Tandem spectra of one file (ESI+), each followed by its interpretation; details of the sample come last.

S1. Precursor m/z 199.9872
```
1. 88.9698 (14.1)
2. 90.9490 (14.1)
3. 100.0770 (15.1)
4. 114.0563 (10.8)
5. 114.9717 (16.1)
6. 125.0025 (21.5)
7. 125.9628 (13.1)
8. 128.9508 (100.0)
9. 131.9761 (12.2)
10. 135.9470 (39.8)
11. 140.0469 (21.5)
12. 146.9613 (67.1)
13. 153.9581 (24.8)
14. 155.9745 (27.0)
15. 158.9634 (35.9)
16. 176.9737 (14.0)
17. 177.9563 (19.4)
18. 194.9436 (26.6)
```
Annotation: Likely inorganic or metal-containing ion. It comes off at 532 s.

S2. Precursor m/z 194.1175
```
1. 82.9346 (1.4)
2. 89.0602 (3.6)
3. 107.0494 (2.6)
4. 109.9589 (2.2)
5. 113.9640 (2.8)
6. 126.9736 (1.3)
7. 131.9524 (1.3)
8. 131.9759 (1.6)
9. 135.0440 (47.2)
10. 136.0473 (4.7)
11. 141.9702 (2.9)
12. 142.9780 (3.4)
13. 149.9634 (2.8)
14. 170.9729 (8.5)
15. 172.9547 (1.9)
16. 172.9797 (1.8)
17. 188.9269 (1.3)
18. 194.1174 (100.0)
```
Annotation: Tentative composition C11H16NO2+. A better scan would help confirm this. It comes off at 532 s.
Peaks:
194.1174 precursor
135.0440 C8H7O2+ (C3H9N lost)
107.0494 C7H7O+ (C4H9NO lost)

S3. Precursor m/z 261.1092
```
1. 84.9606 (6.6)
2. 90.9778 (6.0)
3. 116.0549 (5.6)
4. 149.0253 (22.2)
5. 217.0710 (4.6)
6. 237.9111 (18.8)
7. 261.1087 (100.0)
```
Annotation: Likely inorganic or metal-containing ion. A better scan would help confirm this. It comes off at 532 s.

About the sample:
Source given for the study: drinking fountain
MS platform: Q Exactive
Preparation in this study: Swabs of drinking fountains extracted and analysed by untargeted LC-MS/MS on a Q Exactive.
Setting: public drinking fountain
Material: drinking fountain swab
Study: Wide MS Course Human Habitat Group 5
Repository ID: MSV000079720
